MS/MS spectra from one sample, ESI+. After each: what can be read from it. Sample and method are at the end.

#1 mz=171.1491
55.0548 8 C4H7+
69.0702 4 C5H9+
72.0448 50 C3H6NO+ (loss of C6H13N)
83.0856 14 C6H11+ (loss of C3H8N2O)
84.0445 4 C4H6NO+ (loss of C5H13N)
89.0711 73 C3H9N2O+ (loss of C6H10)
95.0129 4
100.0758 12 C5H10NO+ (loss of C4H9N)
128.1432 4 C8H18N+ (loss of HNCO)
130.0499 6
171.1494 100 C9H19N2O+ precursor
Assignment: [M+H]+ of C9H18N2O; a weak lead is 3-Cyclohexyl-1,1-dimethylurea, CN(C)C(=O)NC1CCCCC1 or something close to it. Estimated probability 0.58. Elutes at 7.1 min.
Structure candidates for C9H18N2O [M+H]+, most likely first: 3-Cyclohexyl-1,1-dimethylurea, CN(C)C(=O)NC1CCCCC1 0.45 | none of these 0.55

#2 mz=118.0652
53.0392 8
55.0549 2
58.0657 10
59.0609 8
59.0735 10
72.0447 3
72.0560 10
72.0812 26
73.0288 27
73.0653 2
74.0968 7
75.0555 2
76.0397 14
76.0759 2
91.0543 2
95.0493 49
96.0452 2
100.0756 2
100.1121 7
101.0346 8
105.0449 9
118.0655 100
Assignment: The ion is C8H8N+. Elutes at 7.1 min.

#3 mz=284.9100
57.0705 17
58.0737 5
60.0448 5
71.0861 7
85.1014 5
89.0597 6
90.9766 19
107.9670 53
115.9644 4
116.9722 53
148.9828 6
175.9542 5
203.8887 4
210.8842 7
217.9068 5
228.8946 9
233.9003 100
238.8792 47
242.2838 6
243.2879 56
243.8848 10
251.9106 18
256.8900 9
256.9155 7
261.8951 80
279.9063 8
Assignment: Reads as inorganic or metal-containing ion. Estimated probability 0.80. Elutes at 7.1 min.

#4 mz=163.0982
54.0345 37 C3H4N+
81.0450 28 C4H5N2+ (loss of C4H6N2)
82.0528 16
95.0603 5 C5H7N2+ (loss of C3H4N2)
105.0337 100
106.0372 15
118.0653 9
121.0646 9
122.0715 55 C6H8N3+ (loss of C2H3N)
122.0967 7
123.0797 14 C6H9N3+•
134.0603 7
136.0871 15 C7H10N3+ (loss of HCN)
140.0825 11
163.0983 54 C8H11N4+ precursor
Assignment: The ion is C8H11N4+. Estimated probability 0.97. Elutes at 7.1 min.

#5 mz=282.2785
55.0548 12 C4H7+
57.0705 31 C4H9+
60.0450 20 C2H6NO+
64.9779 4
69.0704 24 C5H9+
71.0860 26 C5H11+
83.0858 26 C6H11+
85.1014 16 C6H13+
89.0599 10
97.1013 22 C7H13+
111.1170 14 C8H15+
133.0859 4
150.0776 3
240.2688 45 C16H34N+ (loss of C2H2O)
242.2846 100
282.2791 95 C18H36NO+ precursor
Assignment: Tentative composition C18H36NO+. Estimated probability 0.61. Elutes at 7.2 min.
Structure candidates for C18H37NO2 [M+H-H2O]+, most likely first: N-[(2S,3R)-3-hydroxyhexadecan-2-yl]acetamide, CCCCCCCCCCCCCC(O)C(C)NC(C)=O 0.13 | N-(16-hydroxyhexadecyl)acetamide, CC(=O)NCCCCCCCCCCCCCCCCO 0.05 | N-(1-hydroxyhexadecan-2-yl)acetamide, CCCCCCCCCCCCCCC(CO)NC(C)=O 0.03 | none of these 0.79

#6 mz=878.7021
57.0341 17 C3H5O+
59.0497 100 C3H7O+
68.9267 3
81.0314 4
87.0445 8 C4H7O2+
97.0651 4 C6H9O+
99.0800 4 C6H11O+
115.0683 4
115.0759 15 C6H11O2+
117.0914 28 C6H13O2+
175.1333 18 C9H19O3+
233.1755 6 C12H25O4+
275.1216 4
291.2179 4 C15H31O5+
421.0965 4
878.7053 39 C50H97NNaO9+ precursor
Assignment: A weak lead: HexCer 44:1;O3, C50H97NO9, [M+Na]+. This ion alone may not settle the call. Estimated probability 0.68. Elutes at 7.2 min.

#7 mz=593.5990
142.9389 5
309.3263 30 C20H41N2+
310.3101 100 C20H40NO+
311.3136 7
327.3375 24 C20H43N2O+
593.5997 7 C38H77N2O2+ precursor
Assignment: Likely CCCCCCCCCCCCCCCCCC(=O)NCCNC(=O)CCCCCCCCCCCCCCCCC or a close isomer (C38H76N2O2, [M+H]+). Estimated probability 0.75. Elutes at 7.2 min.
Structure candidates for C38H76N2O2 [M+H]+, most likely first: CCCCCCCCCCCCCCCCCC(=O)NCCNC(=O)CCCCCCCCCCCCCCCCC 0.75 | none of these 0.25

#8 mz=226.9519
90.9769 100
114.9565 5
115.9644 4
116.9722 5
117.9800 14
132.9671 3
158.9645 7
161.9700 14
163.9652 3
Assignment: Reads as inorganic or metal-containing ion. Estimated probability 0.80. Elutes at 7.2 min.

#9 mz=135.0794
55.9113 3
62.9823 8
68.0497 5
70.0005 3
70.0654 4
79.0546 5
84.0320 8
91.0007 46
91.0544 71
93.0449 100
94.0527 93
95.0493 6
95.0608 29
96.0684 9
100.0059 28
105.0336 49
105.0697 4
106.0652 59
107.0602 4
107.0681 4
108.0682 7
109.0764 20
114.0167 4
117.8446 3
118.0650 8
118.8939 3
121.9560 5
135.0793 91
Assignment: Fragments with one fitting formula: 106.0652 C7H8N+, 95.0608 C5H7N2+, 95.0493 C6H7O+, 93.0449 C5H5N2+, 91.0544 C7H7+. Possible markers: 91.0544 (benzyl or tropylium). Elutes at 7.2 min.

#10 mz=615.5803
57.0341 2 C3H5O+
59.0498 6 C3H7O+
87.0443 28 C4H7O2+
88.0476 2
90.9769 2
107.9669 1
158.9636 1
189.1296 1
226.9521 1
384.7842 1
465.5553 1
570.8483 1
615.5812 100 C38H76N2NaO2+ precursor
Assignment: Likely CCCCCCCCCCCCCCCCCC(=O)NCCNC(=O)CCCCCCCCCCCCCCCCC or a close isomer (C38H76N2O2, [M+Na]+). This ion alone may not settle the call. Estimated probability 0.71. Elutes at 7.2 min.

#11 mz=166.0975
59.0609 4 C2H7N2+
83.0607 14 C4H7N2+ (loss of C4H5NO)
102.9563 4
107.0604 6 C6H7N2+ (loss of C2H5NO)
120.0810 18
122.0715 42 C6H8N3+ (loss of C2H4O)
123.0750 4
124.0872 89 C6H10N3+ (loss of C2H2O)
125.0824 100
125.9724 5
138.1023 3
148.0872 10 C8H10N3+ (loss of H2O)
149.0827 4
166.0977 38 C8H12N3O+ precursor
Assignment: Ion C8H12N3O+, likely [M+H]+ of C8H11N3O; structure open. Estimated probability 0.86. Elutes at 7.2 min.
Structure candidates for C8H11N3O [M+H]+, most likely first: N-[(2-methylpyrimidin-4-yl)methyl]acetamide, CC(=O)NCc1ccnc(C)n1 0.05 | CC(=O)Cc1cnc(C)nc1N (in silico) 0.05 | Cc1ncc(CCC=O)c(N)n1 (in silico) 0.03 | none of these 0.87

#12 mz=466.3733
57.0705 43 C4H9+
69.0704 5 C5H9+
71.0861 38 C5H11+
73.0288 73 C3H5O2+
78.9139 5
85.1011 18 C6H13+
86.0946 5
87.0440 5 C4H7O2+
89.0599 100
90.9767 10
133.0862 76
239.1489 69 C10H23O6+
267.1440 5 C11H23O7+
421.3534 24 C23H49O6+ (loss of CH3NO)
421.7352 6
Assignment: Ion C24H52NO7+, likely [M+NH4]+ of C24H48O7; structure open. A better scan would help confirm this. Estimated probability 0.78. Elutes at 7.2 min.
Structure candidates for C24H48O7 [M+NH4]+, most likely first: CCCCCCCCCCCCCC(=O)OCCOCCOCCOCCOCCO 0.05 | CCCCCCCCCCCCCOCCOCCOCCOCCOCCOC=O (in silico) 0.05 | CCCCCCCCCCCCOCCOCCOCCOCCOCCOC(C)=O 0.03 | none of these 0.87

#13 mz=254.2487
55.0548 12 C4H7+
57.0706 15 C4H9+
60.0449 17 C2H6NO+
69.0703 35 C5H9+
71.0859 8 C5H11+
83.0859 28 C6H11+
97.1014 15 C7H13+
105.0337 54
111.1171 12 C8H15+
118.9717 9
125.1328 5 C9H17+
177.0553 9
195.2113 3
209.0965 100
212.2375 43 C14H30N+ (loss of C2H2O)
254.2482 99 C16H32NO+ precursor
Assignment: The ion is C16H32NO+. A better scan would help confirm this. Estimated probability 0.91. Elutes at 7.2 min.
Structure candidates, most likely first: N-(3-hydroxytetradecan-2-yl)acetamide, CCCCCCCCCCCC(O)C(C)NC(C)=O as [M+H-H2O]+ 0.19 | N-[(Z)-tetradec-9-enyl]acetamide, CCCCC=CCCCCCCCCNC(C)=O as [M+H]+ 0.12 | none of these 0.69

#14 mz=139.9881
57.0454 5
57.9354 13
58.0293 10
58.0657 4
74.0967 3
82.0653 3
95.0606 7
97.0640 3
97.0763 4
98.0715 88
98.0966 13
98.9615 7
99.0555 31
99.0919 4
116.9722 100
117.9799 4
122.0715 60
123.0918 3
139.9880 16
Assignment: Reads as inorganic or metal-containing ion. A better scan would help confirm this. Estimated probability 0.78. Elutes at 7.2 min.

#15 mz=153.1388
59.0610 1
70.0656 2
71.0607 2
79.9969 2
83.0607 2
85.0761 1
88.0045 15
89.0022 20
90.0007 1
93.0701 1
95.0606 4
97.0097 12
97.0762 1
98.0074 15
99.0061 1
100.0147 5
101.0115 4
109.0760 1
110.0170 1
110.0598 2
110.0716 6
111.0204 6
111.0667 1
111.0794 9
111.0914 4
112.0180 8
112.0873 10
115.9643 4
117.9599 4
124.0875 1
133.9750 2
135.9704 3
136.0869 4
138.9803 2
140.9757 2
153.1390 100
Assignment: Tentative composition C9H17N2+. This ion alone may not settle the call. Elutes at 7.2 min.

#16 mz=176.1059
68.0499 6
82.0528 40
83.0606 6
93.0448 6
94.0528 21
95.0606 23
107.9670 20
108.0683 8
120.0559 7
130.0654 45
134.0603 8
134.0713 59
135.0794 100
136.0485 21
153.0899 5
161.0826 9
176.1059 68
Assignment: Fragments with one fitting formula: 134.0713 C7H8N3+, 130.0654 C9H8N+, 120.0559 C6H6N3+, 68.0499 C4H6N+. Possible markers: 130.0654 (indole methylene). Elutes at 7.3 min.

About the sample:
Organism or sample type: Homo sapiens
Acquired on: Q Exactive
Method: C18 positive ESI, Q Exactive
Clinical group: healthy
Material: urine
Extract: methanol
Data set: Amerindians UrbanizationGradient
MassIVE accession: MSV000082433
